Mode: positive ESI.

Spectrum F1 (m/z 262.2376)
262.2384 , 1000 "C14H32NO3+ precursor"
244.2272 , 72 "C14H30NO2+ (loss of H2O)"
214.2161 , 879 "C13H28NO+ (loss of CH4O2)"
172.0200 , 23
130.9776 , 52
122.0807 , 64 "C4H12NO3+ (loss of C10H20)"
118.0880 , 69
102.9465 , 23
100.0480 , 25
99.0436 , 37 "C5H7O2+ (loss of C9H25NO)"
88.0755 , 319 "C4H10NO+ (loss of C10H22O2)"
74.0627 , 45
58.0672 , 22
57.0729 , 28
56.0515 , 45
46.0696 , 24
43.0582 , 39
41.0420 , 22
Result: Ion C14H32NO3+, likely [M+H]+ of C14H31NO3; structure open. A better scan would help confirm this. Estimated probability 0.76. It comes off at 303 s.
Candidates for C14H31NO3 [M+H]+, with the chance of each: N,N-bis(2-hydroxyethyl)decan-1-amine oxide, CCCCCCCCCC[N+]([O-])(CCO)CCO (0.31) | something else (0.69)

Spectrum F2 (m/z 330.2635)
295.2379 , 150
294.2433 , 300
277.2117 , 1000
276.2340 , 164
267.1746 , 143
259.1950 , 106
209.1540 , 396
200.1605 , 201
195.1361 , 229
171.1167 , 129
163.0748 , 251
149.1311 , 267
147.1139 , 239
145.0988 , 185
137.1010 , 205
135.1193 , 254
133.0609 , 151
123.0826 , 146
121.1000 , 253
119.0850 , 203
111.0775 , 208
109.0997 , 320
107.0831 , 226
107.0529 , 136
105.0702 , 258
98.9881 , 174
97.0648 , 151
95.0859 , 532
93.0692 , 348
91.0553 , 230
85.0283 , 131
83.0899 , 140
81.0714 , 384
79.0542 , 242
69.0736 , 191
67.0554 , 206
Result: Tentative composition C18H36NO4+. Much of the strong signal is not assigned to this ion. It comes off at 305 s.

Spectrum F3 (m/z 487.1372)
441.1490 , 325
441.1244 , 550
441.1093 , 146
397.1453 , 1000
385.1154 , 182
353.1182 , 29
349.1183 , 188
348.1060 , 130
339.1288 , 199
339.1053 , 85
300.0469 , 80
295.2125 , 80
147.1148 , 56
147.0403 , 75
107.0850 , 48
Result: Ranked ion formulas (unconfirmed): C20H27N2O10S+ (92% of fragment height). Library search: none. It comes off at 305 s.

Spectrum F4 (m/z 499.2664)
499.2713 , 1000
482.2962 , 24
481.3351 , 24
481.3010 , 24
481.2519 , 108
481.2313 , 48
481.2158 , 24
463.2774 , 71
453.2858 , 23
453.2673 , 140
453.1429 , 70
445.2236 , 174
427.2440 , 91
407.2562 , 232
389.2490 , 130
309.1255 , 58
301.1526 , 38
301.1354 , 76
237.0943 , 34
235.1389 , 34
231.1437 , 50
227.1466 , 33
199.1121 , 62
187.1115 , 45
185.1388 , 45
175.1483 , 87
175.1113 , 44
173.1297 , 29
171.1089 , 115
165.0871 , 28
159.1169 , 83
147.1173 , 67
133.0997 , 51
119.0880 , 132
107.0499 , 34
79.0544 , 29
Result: Small ions: 159.1169 C12H15+, 147.1173 C11H15+, 107.0499 C7H7O+, 79.0544 C6H7+. Formula: undetermined. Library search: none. It comes off at 305 s.

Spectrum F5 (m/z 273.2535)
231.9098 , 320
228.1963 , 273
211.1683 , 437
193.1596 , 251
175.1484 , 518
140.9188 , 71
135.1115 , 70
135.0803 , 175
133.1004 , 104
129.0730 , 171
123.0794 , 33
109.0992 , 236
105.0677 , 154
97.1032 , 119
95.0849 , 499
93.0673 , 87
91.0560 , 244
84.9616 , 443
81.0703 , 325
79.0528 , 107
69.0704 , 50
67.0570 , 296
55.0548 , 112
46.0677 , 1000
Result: Losses from the precursor: C2H7N to 228.1963. Small ions: 95.0849 C7H11+, 55.0548 C4H7+. Formula: undetermined. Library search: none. It comes off at 306 s.

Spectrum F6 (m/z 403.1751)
385.2401 , 83
385.1923 , 111
357.2187 , 134
322.2776 , 25
301.1050 , 246
273.1112 , 340 "C16H17O4+ (loss of C6H10O3)"
269.0815 , 489 "C16H13O4+ (loss of C6H14O3)"
241.0910 , 165
213.0902 , 62 "C14H13O2+ (loss of C8H14O5)"
211.1114 , 21
209.0659 , 103 "C7H13O7+ (loss of C15H14)"
207.1203 , 20
181.0636 , 86
177.0547 , 1000 "C10H9O3+"
171.1419 , 74
171.1292 , 56
151.0766 , 52 "C9H11O2+"
151.0389 , 383 "C8H7O3+"
149.0580 , 320
139.0064 , 50
133.1007 , 25
109.0669 , 30
95.0859 , 55 "C7H11+"
91.0501 , 54
83.0530 , 52
81.0698 , 26
77.0401 , 62
Result: Tentative composition C22H27O7+. Estimated probability 0.85. It comes off at 307 s.

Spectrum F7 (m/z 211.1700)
193.1541 , 106
175.1499 , 405
166.0782 , 79
165.0654 , 69
152.0642 , 94
147.1142 , 74
141.0714 , 73
135.1165 , 107 "C10H15+ (loss of C3H8O2)"
133.0979 , 71
127.0765 , 69 "C7H11O2+ (loss of C6H12)"
123.1146 , 68
123.0800 , 93 "C8H11O+ (loss of C5H12O)"
119.0855 , 395
111.0792 , 81
109.1005 , 279 "C8H13+ (loss of C5H10O2)"
107.0854 , 142 "C8H11+ (loss of C5H12O2)"
105.0693 , 426 "C8H9+ (loss of C5H14O2)"
97.1019 , 196 "C7H13+ (loss of C6H10O2)"
97.0659 , 120 "C6H9O+ (loss of C7H14O)"
95.0860 , 812 "C7H11+ (loss of C6H12O2)"
93.0706 , 383 "C7H9+ (loss of C6H14O2)"
91.0543 , 540 "C7H7+ (loss of C6H16O2)"
85.0653 , 141 "C5H9O+ (loss of C8H14O)"
83.0860 , 394 "C6H11+ (loss of C7H12O2)"
83.0494 , 70 "C5H7O+ (loss of C8H16O)"
81.0700 , 686 "C6H9+ (loss of C7H14O2)"
79.0550 , 451 "C6H7+ (loss of C7H16O2)"
77.0399 , 241
69.0724 , 296
68.9841 , 76
67.0557 , 1000
65.0388 , 80 "C5H5+ (loss of C8H18O2)"
56.9664 , 69
55.0562 , 566
43.0207 , 135
41.0415 , 171
Result: Composition C13H23O2+; not identified further. Estimated probability 1.00. It comes off at 309 s.

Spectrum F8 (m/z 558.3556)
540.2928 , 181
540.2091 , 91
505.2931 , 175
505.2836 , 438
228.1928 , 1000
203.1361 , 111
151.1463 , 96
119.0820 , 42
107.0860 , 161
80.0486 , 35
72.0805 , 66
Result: Small ions: 107.0860 C8H11+, 72.0805 C4H10N+. Formula: undetermined. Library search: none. It comes off at 311 s.

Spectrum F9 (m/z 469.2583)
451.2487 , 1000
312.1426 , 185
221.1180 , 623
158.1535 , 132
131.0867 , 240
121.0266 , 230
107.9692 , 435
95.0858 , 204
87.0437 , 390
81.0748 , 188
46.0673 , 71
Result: Losses from the precursor: H2O to 451.2487. Small ions: 131.0867 C10H11+, 95.0858 C7H11+, 87.0437 C4H7O2+. Formula: undetermined. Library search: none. It comes off at 313 s.

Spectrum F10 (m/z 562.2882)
562.2822 , 356 "C26H44NO12+ precursor"
545.2579 , 1000 "C26H41O12+ (loss of NH3)"
509.2284 , 49
399.1987 , 29
383.1320 , 33
345.1543 , 225 "C16H25O8+"
335.2425 , 44 "C17H35O6+"
201.1132 , 51 "C10H17O4+"
173.0811 , 403 "C8H13O4+"
155.0696 , 190 "C8H11O3+"
129.0532 , 46
111.0439 , 80 "C6H7O2+"
Result: Tentative composition C26H44NO12+. Estimated probability 0.69. It comes off at 313 s.

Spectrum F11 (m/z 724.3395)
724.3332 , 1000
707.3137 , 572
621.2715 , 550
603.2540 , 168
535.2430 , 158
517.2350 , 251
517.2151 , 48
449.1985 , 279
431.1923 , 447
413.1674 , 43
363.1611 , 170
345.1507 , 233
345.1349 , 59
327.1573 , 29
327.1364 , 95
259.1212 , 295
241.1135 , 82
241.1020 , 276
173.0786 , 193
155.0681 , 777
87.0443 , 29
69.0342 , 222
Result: Losses from the precursor: NH3 to 707.3137. Small ions: 69.0342 C4H5O+. Ranked ion formulas (unconfirmed): C38H50N3O11+ (97% of fragment height). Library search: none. It comes off at 313 s.

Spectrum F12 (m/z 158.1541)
158.1532 , 1000 "C9H20NO+ precursor"
102.0912 , 784 "C5H12NO+ (loss of C4H8)"
67.0576 , 70
57.0718 , 101
46.0306 , 219
41.0493 , 55
41.0414 , 285
Result: Ion C9H20NO+, likely [M+H]+ of C9H19NO; structure open. A better scan would help confirm this. Estimated probability 0.83. It comes off at 314 s.
Candidates for C9H19NO [M+H]+, with the chance of each: N,N-dibutylformamide, CCCCN(C=O)CCCC (0.40) | something else (0.60)

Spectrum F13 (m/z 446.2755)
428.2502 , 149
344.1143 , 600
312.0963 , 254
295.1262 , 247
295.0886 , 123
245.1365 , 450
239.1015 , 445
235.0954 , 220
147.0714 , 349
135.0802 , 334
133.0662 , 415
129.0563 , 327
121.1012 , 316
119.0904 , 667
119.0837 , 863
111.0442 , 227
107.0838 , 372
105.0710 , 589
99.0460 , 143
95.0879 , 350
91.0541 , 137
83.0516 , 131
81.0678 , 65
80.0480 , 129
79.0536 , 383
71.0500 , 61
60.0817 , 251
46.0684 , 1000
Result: Small ions: 121.1012 C9H13+, 105.0710 C8H9+, 91.0541 C7H7+, 79.0536 C6H7+, 71.0500 C4H7O+, 60.0817 C3H10N+. Formula: undetermined. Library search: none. It comes off at 315 s.

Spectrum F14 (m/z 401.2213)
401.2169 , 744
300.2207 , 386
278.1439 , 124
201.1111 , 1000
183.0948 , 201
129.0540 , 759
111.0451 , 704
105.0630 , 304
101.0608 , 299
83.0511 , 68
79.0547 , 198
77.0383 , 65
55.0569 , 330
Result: Small ions: 111.0451 C6H7O2+, 101.0608 C5H9O2+, 79.0547 C6H7+, 77.0383 C6H5+. Formula: undetermined. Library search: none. It comes off at 317 s.

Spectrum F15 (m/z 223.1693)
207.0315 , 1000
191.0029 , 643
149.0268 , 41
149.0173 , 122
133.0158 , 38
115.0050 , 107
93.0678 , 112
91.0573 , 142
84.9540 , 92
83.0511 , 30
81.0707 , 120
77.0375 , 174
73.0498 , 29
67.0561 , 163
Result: Tentative composition C14H23O2+. A better scan would help confirm this. Much of the strong signal is not assigned to this ion. It comes off at 317 s.

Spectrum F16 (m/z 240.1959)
240.1939 , 156 "C14H26NO2+ precursor"
223.1675 , 64
187.1457 , 137
177.1644 , 67 "C13H21+ (loss of CH5NO2)"
175.1622 , 29
163.1515 , 50
159.1169 , 36
149.1301 , 61
145.1015 , 78 "C11H13+ (loss of C3H13NO2)"
135.1155 , 108
131.0857 , 45 "C10H11+ (loss of C4H15NO2)"
123.0823 , 71
121.1006 , 204 "C9H13+ (loss of C5H13NO2)"
119.0831 , 51
117.0662 , 31
109.1014 , 261 "C8H13+ (loss of C6H13NO2)"
107.0873 , 244
105.0707 , 125 "C8H9+ (loss of C6H17NO2)"
97.1028 , 50
97.0637 , 30
95.0854 , 1000 "C7H11+ (loss of C7H15NO2)"
93.0701 , 387 "C7H9+ (loss of C7H17NO2)"
91.0548 , 191 "C7H7+ (loss of C7H19NO2)"
83.0874 , 75
83.0500 , 63 "C5H7O+ (loss of C9H19NO)"
81.0716 , 550
79.0556 , 465
77.0401 , 191
69.0714 , 120
67.0558 , 534
65.0390 , 105 "C5H5+ (loss of C9H21NO2)"
57.0752 , 33
57.0354 , 97
55.0551 , 232 "C4H7+ (loss of C10H19NO2)"
55.0208 , 35
43.0573 , 52
Result: Tentative composition C14H26NO2+. Another ion of the same compound would help confirm this. Estimated probability 0.78. It comes off at 317 s.

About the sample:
Source given for the study: unidentified soil organisms
Mass spectrometer: TripleTOF 5600
Material: soil
Method: positive mode, TripleTOF 5600
Project: Nitrogen deposition soil samples
Accession: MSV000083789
